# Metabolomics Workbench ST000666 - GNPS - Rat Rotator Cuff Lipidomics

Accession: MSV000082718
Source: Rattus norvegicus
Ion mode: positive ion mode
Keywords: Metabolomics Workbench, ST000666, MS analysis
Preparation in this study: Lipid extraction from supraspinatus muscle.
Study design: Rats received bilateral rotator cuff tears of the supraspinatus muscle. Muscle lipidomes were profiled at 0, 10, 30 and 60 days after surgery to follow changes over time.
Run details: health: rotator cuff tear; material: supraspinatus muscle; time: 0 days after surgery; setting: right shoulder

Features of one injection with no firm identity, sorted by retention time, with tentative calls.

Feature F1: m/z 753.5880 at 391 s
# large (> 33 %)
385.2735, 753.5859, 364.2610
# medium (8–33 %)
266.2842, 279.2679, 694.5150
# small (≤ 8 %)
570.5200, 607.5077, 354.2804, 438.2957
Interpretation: A weak lead: SM 36:1;O2, C41H83N2O6P, [M+Na]+. (p = 0.65).
Peak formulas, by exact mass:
  753.5859 C41H83N2NaO6P+ precursor
  694.5150 C38H74NNaO6P+ loss of C3H9N
  279.2679 C19H35O+
  266.2842 C18H36N+

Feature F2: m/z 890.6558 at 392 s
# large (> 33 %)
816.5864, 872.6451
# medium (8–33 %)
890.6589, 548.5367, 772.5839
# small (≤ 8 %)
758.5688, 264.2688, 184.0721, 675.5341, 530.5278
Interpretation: Probably Hex2Cer 36:1;O2, C48H91NO13, as [M+H]+. (p = 0.80).
Peak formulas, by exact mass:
  890.6589 C48H92NO13+ precursor
  872.6451 C48H90NO12+ loss of H2O
  816.5864 C44H82NO12+ loss of C4H10O
  264.2688 C18H34N+

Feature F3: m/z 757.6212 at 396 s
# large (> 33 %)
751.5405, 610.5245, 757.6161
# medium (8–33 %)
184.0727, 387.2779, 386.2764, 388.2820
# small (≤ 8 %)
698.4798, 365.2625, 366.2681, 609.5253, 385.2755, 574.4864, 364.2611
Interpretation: Ion formula probably C43H86N2O6P+. A better scan would help confirm this.

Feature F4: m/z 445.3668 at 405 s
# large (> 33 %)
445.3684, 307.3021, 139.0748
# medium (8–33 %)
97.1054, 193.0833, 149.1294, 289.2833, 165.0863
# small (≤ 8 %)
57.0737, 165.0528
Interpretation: Ion formula C29H49O3+; adduct and structure open. A better scan would help confirm this.

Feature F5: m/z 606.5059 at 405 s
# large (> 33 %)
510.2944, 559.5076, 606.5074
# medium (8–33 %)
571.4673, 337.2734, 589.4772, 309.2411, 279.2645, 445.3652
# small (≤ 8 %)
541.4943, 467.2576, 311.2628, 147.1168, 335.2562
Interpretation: Ion formula C37H68NO5+; adduct and structure open.

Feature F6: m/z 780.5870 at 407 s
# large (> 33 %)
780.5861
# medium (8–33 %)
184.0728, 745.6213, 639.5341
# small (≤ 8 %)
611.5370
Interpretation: Ion formula probably C45H83NO7P+. (p = 0.79).
Peak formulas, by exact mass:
  780.5861 C45H83NO7P+ precursor
  184.0728 C5H15NO4P+

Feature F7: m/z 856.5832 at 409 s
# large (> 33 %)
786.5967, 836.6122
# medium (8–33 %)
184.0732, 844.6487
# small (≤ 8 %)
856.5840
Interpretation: Ion formula probably C48H84NNaO8P+. A better scan would help confirm this.

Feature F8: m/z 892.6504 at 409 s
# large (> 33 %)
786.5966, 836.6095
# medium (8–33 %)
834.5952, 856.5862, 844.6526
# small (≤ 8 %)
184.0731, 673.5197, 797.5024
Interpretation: Ion formula probably C50H91N3O8P+. This ion alone may not settle the call.

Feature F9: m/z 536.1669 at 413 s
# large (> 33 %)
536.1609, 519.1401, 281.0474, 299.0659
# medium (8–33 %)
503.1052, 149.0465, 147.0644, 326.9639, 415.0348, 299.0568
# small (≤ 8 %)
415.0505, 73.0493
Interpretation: Reads as siloxane background ion. A better scan would help confirm this. (p = 0.91)

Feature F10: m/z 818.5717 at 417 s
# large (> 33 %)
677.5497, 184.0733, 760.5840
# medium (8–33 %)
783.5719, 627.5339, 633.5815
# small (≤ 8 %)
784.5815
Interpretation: Ion formula probably C47H81NO8P+.

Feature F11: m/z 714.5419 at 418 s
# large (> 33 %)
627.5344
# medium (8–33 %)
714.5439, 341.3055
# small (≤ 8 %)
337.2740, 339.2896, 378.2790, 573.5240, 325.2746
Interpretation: C40H77NO7P+; most likely C40H76NO7P as [M+H]+. No structure assigned. (p = 0.82).
Peak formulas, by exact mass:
  714.5439 C40H77NO7P+ precursor
  341.3055 C21H41O3+
  339.2896 C21H39O3+
  337.2740 C21H37O3+

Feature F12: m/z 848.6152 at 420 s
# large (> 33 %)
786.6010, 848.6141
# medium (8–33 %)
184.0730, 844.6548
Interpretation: Ion formula probably C49H87NO8P+.

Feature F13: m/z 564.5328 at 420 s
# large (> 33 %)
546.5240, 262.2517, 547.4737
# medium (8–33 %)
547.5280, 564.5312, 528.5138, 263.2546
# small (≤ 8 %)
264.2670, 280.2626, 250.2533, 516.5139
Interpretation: A weak lead: Cer 36:2;O2, C36H69NO3, [M+H]+. (p = 0.56).
Peak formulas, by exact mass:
  564.5312 C36H70NO3+ precursor
  546.5240 C36H68NO2+ loss of H2O
  528.5138 C36H66NO+ loss of 2 H2O
  280.2626 C18H34NO+
  262.2517 C18H32N+
  250.2533 C17H32N+

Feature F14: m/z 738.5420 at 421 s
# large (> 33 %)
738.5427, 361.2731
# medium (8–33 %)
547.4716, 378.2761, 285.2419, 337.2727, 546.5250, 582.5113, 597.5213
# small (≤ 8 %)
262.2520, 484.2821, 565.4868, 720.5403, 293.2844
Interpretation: C42H77NO7P+; most likely C42H76NO7P as [M+H]+. No structure assigned. A better scan would help confirm this. (p = 0.74).
Peak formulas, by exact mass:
  738.5427 C42H77NO7P+ precursor
  597.5213 C40H69O3+
  547.4716 C35H63O4+
  546.5250 C36H68NO2+
  484.2821 C25H43NO6P+
  378.2761 C19H41NO4P+
  361.2731 C23H37O3+
  337.2727 C21H37O3+
  285.2419 C17H33O3+
  262.2520 C18H32N+

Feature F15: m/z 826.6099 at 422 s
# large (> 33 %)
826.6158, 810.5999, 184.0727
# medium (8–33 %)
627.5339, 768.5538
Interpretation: Ion formula probably C50H85NO6P+.

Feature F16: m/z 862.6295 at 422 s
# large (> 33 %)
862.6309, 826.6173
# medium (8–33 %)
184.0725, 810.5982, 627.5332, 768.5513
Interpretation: Ion formula probably C50H89NO8P+. (p = 0.85).
Peak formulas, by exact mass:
  862.6309 C50H89NO8P+ precursor
  810.5982 C46H85NO8P+ loss of C4H4
  768.5513 C43H79NO8P+ loss of C7H10
  627.5332 C41H71O4+
  184.0725 C5H15NO4P+

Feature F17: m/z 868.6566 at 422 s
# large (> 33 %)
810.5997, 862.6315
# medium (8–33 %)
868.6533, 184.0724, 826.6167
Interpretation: Ion formula probably C48H91N3O8P+. This ion alone may not settle the call. (p = 0.54).
Peak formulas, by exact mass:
  868.6533 C48H91N3O8P+ precursor
  826.6167 C46H87N2O8P+•
  810.5997 C46H85NO8P+ loss of C2H6N2

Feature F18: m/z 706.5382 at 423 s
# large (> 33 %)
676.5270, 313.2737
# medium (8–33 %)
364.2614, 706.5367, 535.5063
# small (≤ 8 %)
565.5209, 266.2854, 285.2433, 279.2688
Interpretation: Ion formula probably C38H77NO8P+. (p = 0.70).
Peak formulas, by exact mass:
  706.5367 C38H77NO8P+ precursor
  676.5270 C37H75NO7P+ loss of CH2O
  565.5209 C36H69O4+
  535.5063 C35H67O3+
  364.2614 C18H39NO4P+
  313.2737 C19H37O3+

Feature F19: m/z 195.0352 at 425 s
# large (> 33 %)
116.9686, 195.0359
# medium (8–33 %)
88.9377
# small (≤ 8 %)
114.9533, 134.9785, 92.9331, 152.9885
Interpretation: Reads as inorganic or metal-containing ion. (p = 0.80)

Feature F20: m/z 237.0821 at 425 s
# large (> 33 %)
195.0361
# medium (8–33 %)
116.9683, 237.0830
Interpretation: Probably not a sample metabolite as such: calcium adduct ion, CaC8H21O3S+. (p = 0.93)

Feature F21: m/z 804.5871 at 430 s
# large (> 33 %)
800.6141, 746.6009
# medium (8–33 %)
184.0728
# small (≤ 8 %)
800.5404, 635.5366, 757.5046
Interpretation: Ion formula probably C47H83NO7P+. A better scan would help confirm this.

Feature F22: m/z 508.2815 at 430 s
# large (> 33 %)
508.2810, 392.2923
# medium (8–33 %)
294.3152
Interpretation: Ion formula probably C27H43NO6P+. This ion alone may not settle the call.

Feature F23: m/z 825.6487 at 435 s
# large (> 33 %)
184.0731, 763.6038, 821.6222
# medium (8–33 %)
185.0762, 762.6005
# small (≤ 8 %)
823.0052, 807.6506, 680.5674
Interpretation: Ion formula probably C47H90N2O7P+.
Peak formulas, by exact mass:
  763.6038 C46H84O6P+ loss of CH6N2O
  184.0731 C5H15NO4P+

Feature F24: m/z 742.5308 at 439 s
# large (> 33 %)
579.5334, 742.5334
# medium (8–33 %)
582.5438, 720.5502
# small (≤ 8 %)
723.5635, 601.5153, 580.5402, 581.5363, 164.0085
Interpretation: Ion formula probably C39H78NNaO8P+. Likely class: Glycerophospholipids. A better scan would help confirm this. (p = 0.74).
Peak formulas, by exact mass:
  742.5334 C39H78NNaO8P+ precursor
  601.5153 C37H70NaO4+
  582.5438 C36H72NO4+

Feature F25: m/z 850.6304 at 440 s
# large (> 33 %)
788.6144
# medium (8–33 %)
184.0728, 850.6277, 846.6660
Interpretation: Ion formula probably C49H89NO8P+.

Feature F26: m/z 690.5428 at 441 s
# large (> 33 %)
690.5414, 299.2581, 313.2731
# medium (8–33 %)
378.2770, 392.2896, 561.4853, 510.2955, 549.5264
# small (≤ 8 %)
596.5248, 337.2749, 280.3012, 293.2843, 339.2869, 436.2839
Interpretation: C38H77NO7P+; most likely C38H76NO7P as [M+H]+. No structure assigned. (p = 0.85).
Peak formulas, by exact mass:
  690.5414 C38H77NO7P+ precursor
  561.4853 C36H65O4+
  549.5264 C36H69O3+
  436.2839 C21H43NO6P+
  378.2770 C19H41NO4P+
  337.2749 C21H37O3+
  313.2731 C19H37O3+
  299.2581 C18H35O3+
  293.2843 C20H37O+
  280.3012 C19H38N+

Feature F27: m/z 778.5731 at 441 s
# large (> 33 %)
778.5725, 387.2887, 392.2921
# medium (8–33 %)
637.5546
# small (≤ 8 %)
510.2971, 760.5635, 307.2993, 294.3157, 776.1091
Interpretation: A weak lead: PE O-40:6, C45H80NO7P, [M+H]+. (p = 0.55).
Peak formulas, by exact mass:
  778.5725 C45H81NO7P+ precursor
  760.5635 C45H79NO6P+ loss of H2O
  510.2971 C27H45NO6P+
  392.2921 C20H43NO4P+
  387.2887 C25H39O3+
  307.2993 C21H39O+

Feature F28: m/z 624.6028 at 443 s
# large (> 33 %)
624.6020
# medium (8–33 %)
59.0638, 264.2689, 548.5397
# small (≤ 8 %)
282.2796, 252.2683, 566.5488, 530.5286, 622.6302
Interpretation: Reads as inorganic or metal-containing ion. A better scan would help confirm this. (p = 0.78)

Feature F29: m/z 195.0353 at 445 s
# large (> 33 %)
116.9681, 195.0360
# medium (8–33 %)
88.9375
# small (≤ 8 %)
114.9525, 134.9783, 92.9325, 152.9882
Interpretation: Reads as inorganic or metal-containing ion. (p = 0.80)
